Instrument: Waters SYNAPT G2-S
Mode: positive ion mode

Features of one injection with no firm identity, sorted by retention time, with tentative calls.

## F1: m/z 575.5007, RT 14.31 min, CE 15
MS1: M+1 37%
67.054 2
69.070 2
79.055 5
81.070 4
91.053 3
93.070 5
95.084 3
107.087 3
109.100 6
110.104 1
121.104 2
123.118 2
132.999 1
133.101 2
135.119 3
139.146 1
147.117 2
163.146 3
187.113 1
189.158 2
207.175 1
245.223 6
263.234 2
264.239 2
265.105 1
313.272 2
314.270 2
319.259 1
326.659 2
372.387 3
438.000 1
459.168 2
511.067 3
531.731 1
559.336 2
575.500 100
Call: Best ion formula, uncertain: C37H67O4+. This scan alone may not settle the call. (p = 0.74).
Peak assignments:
67.054: C5H7+
69.070: C5H9+
79.055: C6H7+
81.070: C6H9+
91.053: C7H7+
93.070: C7H9+
95.084: C7H11+
107.087: C8H11+
109.100: C8H13+
123.118: C9H15+
133.101: C10H13+
139.146: C10H19+
147.117: C11H15+
163.146: C12H19+
187.113: C13H15O+
207.175: C14H23O+
245.223: C18H29+
263.234: C18H31O+
313.272: C19H37O3+
319.259: C21H35O2+
575.500: C37H67O4+ precursor

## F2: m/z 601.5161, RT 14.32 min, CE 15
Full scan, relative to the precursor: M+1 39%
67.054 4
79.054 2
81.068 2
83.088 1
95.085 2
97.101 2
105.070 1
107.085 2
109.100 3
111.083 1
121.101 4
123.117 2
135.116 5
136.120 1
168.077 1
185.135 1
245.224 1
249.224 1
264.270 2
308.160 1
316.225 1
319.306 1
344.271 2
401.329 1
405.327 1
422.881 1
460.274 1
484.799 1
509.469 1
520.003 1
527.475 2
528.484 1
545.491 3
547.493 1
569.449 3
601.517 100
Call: Best ion formula, uncertain: C39H69O4+.
Peak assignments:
67.054: C5H7+
79.054: C6H7+
81.068: C6H9+
95.085: C7H11+
97.101: C7H13+
105.070: C8H9+
107.085: C8H11+
109.100: C8H13+
121.101: C9H13+
123.117: C9H15+
135.116: C10H15+
245.224: C18H29+
509.469: C36H61O+ loss of C3H8O3
527.475: C36H63O2+ loss of C3H6O2
545.491: C36H65O3+ loss of C3H4O
601.517: C39H69O4+ precursor

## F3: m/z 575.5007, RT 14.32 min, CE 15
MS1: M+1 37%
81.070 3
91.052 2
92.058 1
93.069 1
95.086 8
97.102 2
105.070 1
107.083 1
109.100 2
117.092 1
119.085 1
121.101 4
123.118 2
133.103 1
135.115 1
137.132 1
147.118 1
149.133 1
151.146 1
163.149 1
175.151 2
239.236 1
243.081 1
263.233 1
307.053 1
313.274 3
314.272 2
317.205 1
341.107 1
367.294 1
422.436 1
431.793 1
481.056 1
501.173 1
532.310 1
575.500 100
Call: Ion C37H67O4+, likely [M+H-H2O]+ of C37H68O5; structure open. Class: Glycerolipids. This scan alone may not settle the call. (p = 0.85).
Peak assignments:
81.070: C6H9+
91.052: C7H7+
93.069: C7H9+
95.086: C7H11+
97.102: C7H13+
105.070: C8H9+
107.083: C8H11+
109.100: C8H13+
117.092: C6H13O2+
119.085: C9H11+
121.101: C9H13+
123.118: C9H15+
135.115: C10H15+
137.132: C10H17+
149.133: C11H17+
151.146: C11H19+
163.149: C12H19+
239.236: C16H31O+
263.233: C18H31O+
313.274: C19H37O3+
575.500: C37H67O4+ precursor

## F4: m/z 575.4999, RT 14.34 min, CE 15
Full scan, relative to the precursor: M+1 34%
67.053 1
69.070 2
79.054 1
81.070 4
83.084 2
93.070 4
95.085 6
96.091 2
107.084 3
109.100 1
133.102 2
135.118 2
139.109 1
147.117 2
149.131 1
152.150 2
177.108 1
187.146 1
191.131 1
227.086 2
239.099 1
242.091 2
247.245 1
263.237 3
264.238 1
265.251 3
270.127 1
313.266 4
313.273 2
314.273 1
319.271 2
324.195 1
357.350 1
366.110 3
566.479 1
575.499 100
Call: Ion C37H67O4+, likely [M+H-H2O]+ of C37H68O5; structure open. Class: Glycerolipids. This scan alone may not settle the call. (p = 0.85).
Peak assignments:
67.053: C5H7+
69.070: C5H9+
79.054: C6H7+
81.070: C6H9+
83.084: C6H11+
93.070: C7H9+
95.085: C7H11+
107.084: C8H11+
109.100: C8H13+
133.102: C10H13+
135.118: C10H15+
147.117: C11H15+
149.131: C11H17+
187.146: C14H19+
263.237: C18H31O+
265.251: C18H33O+
313.273: C19H37O3+
357.350: C26H45+
575.499: C37H67O4+ precursor

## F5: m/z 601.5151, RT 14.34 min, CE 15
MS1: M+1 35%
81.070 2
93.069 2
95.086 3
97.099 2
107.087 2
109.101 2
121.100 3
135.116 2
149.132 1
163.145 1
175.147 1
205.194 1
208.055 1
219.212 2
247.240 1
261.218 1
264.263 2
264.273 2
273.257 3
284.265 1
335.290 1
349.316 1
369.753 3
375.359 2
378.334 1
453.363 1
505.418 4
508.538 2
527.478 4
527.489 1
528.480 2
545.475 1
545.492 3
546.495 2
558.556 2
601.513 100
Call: Best ion formula, uncertain: C39H69O4+.
Peak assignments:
81.070: C6H9+
93.069: C7H9+
95.086: C7H11+
97.099: C7H13+
107.087: C8H11+
109.101: C8H13+
121.100: C9H13+
135.116: C10H15+
149.132: C11H17+
175.147: C13H19+
205.194: C15H25+
219.212: C16H27+
247.240: C18H31+
261.218: C18H29O+
273.257: C20H33+
335.290: C22H39O2+
375.359: C26H47O+
505.418: C32H57O4+ loss of C7H12
527.478: C36H63O2+ loss of C3H6O2
545.492: C36H65O3+ loss of C3H4O
601.513: C39H69O4+ precursor

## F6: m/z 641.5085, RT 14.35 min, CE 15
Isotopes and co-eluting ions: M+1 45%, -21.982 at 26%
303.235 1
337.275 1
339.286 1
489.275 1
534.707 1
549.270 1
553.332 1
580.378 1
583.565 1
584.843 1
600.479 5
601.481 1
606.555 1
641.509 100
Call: Candidate ion formulas, none certain: C41H69O5+ (43% of fragment height). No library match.

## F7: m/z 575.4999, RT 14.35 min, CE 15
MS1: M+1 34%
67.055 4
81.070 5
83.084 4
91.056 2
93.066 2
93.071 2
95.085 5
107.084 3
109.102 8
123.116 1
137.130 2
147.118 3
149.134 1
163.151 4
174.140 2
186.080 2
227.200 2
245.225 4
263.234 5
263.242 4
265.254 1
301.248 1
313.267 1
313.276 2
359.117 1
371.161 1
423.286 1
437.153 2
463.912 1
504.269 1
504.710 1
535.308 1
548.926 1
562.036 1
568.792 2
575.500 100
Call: Ion C37H67O4+, likely [M+H-H2O]+ of C37H68O5; structure open. Class: Glycerolipids. This scan alone may not settle the call. (p = 0.85).
Peak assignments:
67.055: C5H7+
81.070: C6H9+
83.084: C6H11+
93.071: C7H9+
95.085: C7H11+
107.084: C8H11+
109.102: C8H13+
123.116: C9H15+
147.118: C11H15+
227.200: C14H27O2+
245.225: C18H29+
263.234: C18H31O+
265.254: C18H33O+
301.248: C21H33O+
313.276: C19H37O3+
575.500: C37H67O4+ precursor

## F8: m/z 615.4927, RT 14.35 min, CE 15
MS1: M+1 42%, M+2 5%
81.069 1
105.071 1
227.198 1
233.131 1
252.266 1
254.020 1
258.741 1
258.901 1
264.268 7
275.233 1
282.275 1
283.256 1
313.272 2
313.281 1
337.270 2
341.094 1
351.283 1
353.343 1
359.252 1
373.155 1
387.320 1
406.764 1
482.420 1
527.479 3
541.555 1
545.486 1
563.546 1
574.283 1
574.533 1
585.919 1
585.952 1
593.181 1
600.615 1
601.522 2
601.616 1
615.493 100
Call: Candidate ion formulas, none certain: C34H67N2O7+ (71% of fragment height). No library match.
